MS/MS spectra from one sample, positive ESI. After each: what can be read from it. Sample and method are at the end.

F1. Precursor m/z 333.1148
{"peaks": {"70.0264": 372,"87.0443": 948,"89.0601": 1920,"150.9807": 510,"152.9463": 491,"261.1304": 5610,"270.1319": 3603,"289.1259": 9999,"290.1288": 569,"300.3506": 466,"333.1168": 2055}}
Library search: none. Ranked ion formulas (unconfirmed): C12H22NaO9+ (score 0.33, explains 74%). Mass differences fit CO2 to 289.1259. Fragments with one fitting formula: 89.0601 C4H9O2+, 87.0443 C4H7O2+. Commonly read as 89.0601 (polyethylene glycol unit), though other structures fit. It comes off at 0.6 min.

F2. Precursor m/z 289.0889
{"peaks": {"79.0545": [149, "C6H7+"],"113.9640": 137,"173.0787": [460, "C6H14NaO4+"],"215.0892": [393, "C8H16NaO5+ (C2H2O3 lost)"],"216.9466": 132,"231.0843": [223, "C8H16NaO6+ (C2H2O2 lost)"],"245.0634": [852, "C8H14NaO7+ (C2H4O lost)"],"274.6996": 118,"289.0893": [9999, "C10H18NaO8+ precursor"]}}
Tentative composition C10H18NaO8+. A better scan would help confirm this. It comes off at 0.6 min.

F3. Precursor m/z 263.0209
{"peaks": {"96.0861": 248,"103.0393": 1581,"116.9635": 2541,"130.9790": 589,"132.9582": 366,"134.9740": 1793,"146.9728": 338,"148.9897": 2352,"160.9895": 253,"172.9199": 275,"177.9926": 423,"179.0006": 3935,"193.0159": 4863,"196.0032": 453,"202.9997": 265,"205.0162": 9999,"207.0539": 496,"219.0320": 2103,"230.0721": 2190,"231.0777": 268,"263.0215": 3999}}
Probably not a sample metabolite as such: iron adduct ion, FeC8H15O6+. It comes off at 0.6 min.

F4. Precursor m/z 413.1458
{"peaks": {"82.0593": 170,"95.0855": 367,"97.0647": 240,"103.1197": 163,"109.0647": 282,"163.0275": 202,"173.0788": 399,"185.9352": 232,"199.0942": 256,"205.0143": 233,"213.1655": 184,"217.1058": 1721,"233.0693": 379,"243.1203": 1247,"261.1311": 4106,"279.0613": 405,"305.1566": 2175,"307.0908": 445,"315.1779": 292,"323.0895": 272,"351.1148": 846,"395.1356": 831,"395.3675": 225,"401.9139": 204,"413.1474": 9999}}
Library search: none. No formula scored well. Mass differences fit H2O to 395.1356. Fragments with one fitting formula: 109.0647 C7H9O+, 97.0647 C6H9O+, 95.0855 C7H11+. It comes off at 0.6 min.

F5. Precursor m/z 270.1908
{"peaks": {"51.9322": 380,"57.0339": [1672, "C3H5O+"],"59.0496": 391,"75.0443": [428, "C3H7O2+"],"79.0545": [526, "C6H7+"],"87.0442": [6367, "C4H7O2+"],"89.0599": [6972, "C4H9O2+"],"133.0860": 1041,"175.0967": [9999, "C8H15O4+ (C3H13NO2 lost)"],"176.1005": 462,"193.1073": [879, "C8H17O5+ (C3H11NO lost)"],"205.8639": 424,"213.0108": 693,"215.1525": 489,"239.0759": 403}}
Tentative composition C11H28NO6+. It comes off at 0.6 min.

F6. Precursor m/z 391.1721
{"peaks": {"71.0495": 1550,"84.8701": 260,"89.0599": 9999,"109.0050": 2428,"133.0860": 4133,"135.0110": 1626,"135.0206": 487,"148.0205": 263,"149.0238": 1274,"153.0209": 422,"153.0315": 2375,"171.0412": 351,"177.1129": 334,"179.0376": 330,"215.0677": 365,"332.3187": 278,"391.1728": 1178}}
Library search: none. No formula scored well. Fragments with one fitting formula: 89.0599 C4H9O2+, 71.0495 C4H7O+. Commonly read as 89.0599 (polyethylene glycol unit), though other structures fit. It comes off at 0.6 min.

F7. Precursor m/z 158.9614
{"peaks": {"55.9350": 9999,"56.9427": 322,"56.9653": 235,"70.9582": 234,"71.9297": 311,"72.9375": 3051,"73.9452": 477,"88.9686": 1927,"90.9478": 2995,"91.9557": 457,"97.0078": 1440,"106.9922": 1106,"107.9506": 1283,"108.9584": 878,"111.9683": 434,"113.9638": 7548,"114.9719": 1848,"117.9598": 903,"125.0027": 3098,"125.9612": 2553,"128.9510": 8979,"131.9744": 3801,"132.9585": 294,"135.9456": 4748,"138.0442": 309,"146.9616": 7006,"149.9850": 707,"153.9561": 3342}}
Reads as inorganic or metal-containing ion. It comes off at 0.6 min.

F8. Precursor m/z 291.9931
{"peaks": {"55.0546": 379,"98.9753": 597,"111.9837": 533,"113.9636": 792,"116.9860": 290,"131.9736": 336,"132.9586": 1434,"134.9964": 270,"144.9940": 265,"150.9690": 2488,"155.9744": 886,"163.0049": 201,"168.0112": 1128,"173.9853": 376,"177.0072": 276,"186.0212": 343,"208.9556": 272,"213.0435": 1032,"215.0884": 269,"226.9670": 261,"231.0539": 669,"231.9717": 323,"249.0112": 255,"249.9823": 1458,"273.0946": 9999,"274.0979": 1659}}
Probably not a sample metabolite as such: iron adduct ion, FeC14H8N2O2+. It comes off at 0.7 min.

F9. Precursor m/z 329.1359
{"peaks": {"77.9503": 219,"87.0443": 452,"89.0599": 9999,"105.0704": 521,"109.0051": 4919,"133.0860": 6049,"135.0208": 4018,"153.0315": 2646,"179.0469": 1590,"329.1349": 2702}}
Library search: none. Ranked ion formulas (unconfirmed): C12H26O8P+ (score 0.51, explains 97%); C17H22NaO5+ (score 0.35, explains 97%). The first would be C12H25O8P as [M+H]+. If C12H26O8P+: fragment formulas: 179.0469 C6H12O4P+, 153.0315 C4H10O4P+, 135.0208 C4H8O3P+, 109.0051 C2H6O3P+, 105.0704 C8H9+, 89.0599 C4H9O2+, 87.0443 C4H7O2+. It comes off at 0.7 min.

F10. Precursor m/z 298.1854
{"peaks": {"78.1001": 397,"87.0442": [987, "C4H7O2+"],"89.0598": [750, "C4H9O2+"],"97.9195": 373,"103.0389": [3313, "C4H7O3+"],"104.9921": 376,"121.0859": [770, "C5H13O3+"],"131.0703": [881, "C6H11O3+"],"133.0859": 599,"185.0574": 439,"207.1234": [509, "C9H19O5+ (C3H9NO2 lost)"],"215.8250": 424,"235.1181": [9999, "C10H19O6+ (C2H9NO lost)"],"238.9967": 986,"253.1283": [460, "C10H21O7+ (C2H7N lost)"]}}
C12H28NO7+; most likely C12H24O7 as [M+NH4]+. No structure assigned. It comes off at 0.7 min.

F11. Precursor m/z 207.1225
{"peaks": {"59.0496": [3452, "C3H7O+"],"74.9137": 473,"87.0442": [9999, "C4H7O2+"],"89.0598": [8920, "C4H9O2+"],"103.0755": [613, "C5H11O2+"],"121.0863": [1023, "C5H13O3+ (C4H6O2 lost)"],"131.0705": [2048, "C6H11O3+ (C3H8O2 lost)"],"133.0868": 1708,"149.0598": 510,"172.8828": 549,"184.9697": 785}}
[M+H]+ of C9H18O5; a weak lead is methyl 3-[2-(2-methoxyethoxy)ethoxy]propanoate, COCCOCCOCCC(=O)OC or something close to it. It comes off at 0.7 min.
Candidates for C9H18O5 [M+H]+, with the chance of each: methyl 3-[2-(2-methoxyethoxy)ethoxy]propanoate, COCCOCCOCCC(=O)OC (0.46) | not listed (0.54)

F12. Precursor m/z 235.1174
{"peaks": {"59.0496": [1468, "C3H7O+"],"73.0287": 249,"77.0599": 261,"85.0286": 287,"86.0602": 773,"87.0442": [6860, "C4H7O2+"],"89.0598": [5200, "C4H9O2+"],"99.0442": [470, "C5H7O2+"],"101.0234": 359,"103.0390": [9999, "C4H7O3+"],"103.0754": [829, "C5H11O2+"],"113.9638": 270,"121.0861": [903, "C5H13O3+"],"131.0704": [867, "C6H11O3+"],"133.0860": 1161,"147.0648": 327,"207.1226": 212,"210.9945": 402,"235.1180": [226, "C10H19O6+ precursor"]}}
C10H19O6+; most likely C10H18O6 as [M+H]+. No structure assigned. It comes off at 0.7 min.
Candidates, with the chance of each: O=C1COCCOCCOCCOCCO1 as [M+H]+ (in silico) (0.12) | O=C(CO)OCCOCCOCCOCCO as [M+H-H2O]+ (0.05) | not listed (0.83)

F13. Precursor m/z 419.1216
{"peaks": {"50.0779": 233,"73.0286": 375,"89.0599": [9359, "C4H9O2+"],"99.0077": [401, "C4H3O3+"],"99.0444": [626, "C5H7O2+"],"107.0704": 317,"133.0862": 4433,"143.0341": [9999, "C6H7O4+"],"145.0497": [8412, "C6H9O4+"],"151.0972": [464, "C6H15O4+"],"179.0020": [414, "C5H7O5S+"],"195.1230": [1725, "C8H19O5+"],"206.9963": [1405, "C6H7O6S+"],"225.0068": [5849, "C6H9O7S+"],"239.1495": [1086, "C10H23O6+"],"245.1075": 322,"253.0774": 279}}
C14H27O12S+; most likely C14H26O12S as [M+H]+. No structure assigned. A better scan would help confirm this. It comes off at 0.8 min.

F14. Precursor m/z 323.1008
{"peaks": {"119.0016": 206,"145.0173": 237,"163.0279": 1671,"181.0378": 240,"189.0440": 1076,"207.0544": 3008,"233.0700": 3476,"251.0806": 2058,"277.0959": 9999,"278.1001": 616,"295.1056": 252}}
Reads as metal adduct ion. It comes off at 0.8 min.

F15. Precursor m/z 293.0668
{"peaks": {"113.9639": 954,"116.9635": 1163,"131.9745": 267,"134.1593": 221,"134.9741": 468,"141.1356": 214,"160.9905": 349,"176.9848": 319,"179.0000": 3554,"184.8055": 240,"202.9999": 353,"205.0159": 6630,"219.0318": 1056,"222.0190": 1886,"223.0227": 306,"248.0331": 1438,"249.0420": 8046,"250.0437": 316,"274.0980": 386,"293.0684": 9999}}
Probably not a sample metabolite as such: iron adduct ion, FeC8H19N3O5+. It comes off at 0.8 min.

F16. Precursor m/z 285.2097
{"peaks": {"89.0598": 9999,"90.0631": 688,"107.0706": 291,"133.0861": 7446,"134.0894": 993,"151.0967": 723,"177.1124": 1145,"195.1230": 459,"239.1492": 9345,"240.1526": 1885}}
C12H30NO6+; most likely C12H26O6 as [M+NH4]+. No structure assigned. What was isolated is the M+1 isotope of that ion. It comes off at 0.9 min.

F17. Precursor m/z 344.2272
{"peaks": {"66.0876": 243,"87.0442": [9999, "C4H7O2+"],"89.0599": 344,"131.0705": [558, "C6H11O3+"],"133.0861": 558,"175.0968": [3889, "C8H15O4+"],"190.7932": 285,"263.1495": [1125, "C12H23O6+ (C2H11NO2 lost)"],"269.8033": 288,"319.9591": 290}}
[M+NH4]+ of C14H30O8, probably heptaethylene glycol, OCCOCCOCCOCCOCCOCCOCCO. It comes off at 1.0 min.
Candidates for C14H30O8 [M+NH4]+, with the chance of each: heptaethylene glycol, OCCOCCOCCOCCOCCOCCOCCO (0.79) | not listed (0.21)

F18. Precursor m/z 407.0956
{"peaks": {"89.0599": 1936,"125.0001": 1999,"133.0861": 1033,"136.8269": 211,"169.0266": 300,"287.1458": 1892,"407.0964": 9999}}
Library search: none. No formula scored well. Fragments with one fitting formula: 89.0599 C4H9O2+. Commonly read as 89.0599 (polyethylene glycol unit), though other structures fit. It comes off at 1.0 min.

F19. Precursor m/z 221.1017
{"peaks": {"56.9653": 2763,"59.0496": [4006, "C3H7O+"],"73.0287": [518, "C3H5O2+"],"87.0442": [3764, "C4H7O2+"],"88.0473": 223,"89.0601": [871, "C4H9O2+"],"99.0440": 204,"103.0391": [9999, "C4H7O3+"],"103.0755": [4023, "C5H11O2+"],"147.0651": 201,"175.0644": 593}}
C9H17O6+; most likely C9H16O6 as [M+H]+. No structure assigned. It comes off at 1.0 min.

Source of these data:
Acquired on: Q Exactive
Study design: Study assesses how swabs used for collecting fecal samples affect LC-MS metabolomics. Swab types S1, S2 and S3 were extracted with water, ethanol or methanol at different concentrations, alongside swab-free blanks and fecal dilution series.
Run type: blank
Method: C18 RP-UHPLC Q Exactive positive
Data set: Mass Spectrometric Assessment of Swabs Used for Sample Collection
Keywords: Swab, metabolomics, GNPS, feces
